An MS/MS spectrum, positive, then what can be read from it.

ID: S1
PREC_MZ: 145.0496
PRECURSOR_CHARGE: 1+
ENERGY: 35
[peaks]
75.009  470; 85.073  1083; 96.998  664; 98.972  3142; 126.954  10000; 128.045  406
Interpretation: Best ion formula, uncertain: C6H9O4+. This scan alone may not settle the call. Some main peaks are unassigned, so the spectrum may be mixed. Observed at 12.1 min.

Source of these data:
Listed for the study as a whole: Jatropha curcas, blank sample
MS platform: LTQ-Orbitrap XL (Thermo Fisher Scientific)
Run details: isolate: KDRI2022_SE15_JC0003; organism: Jatropha curcas; dev stage: stage 3; tissue: fruit
Title: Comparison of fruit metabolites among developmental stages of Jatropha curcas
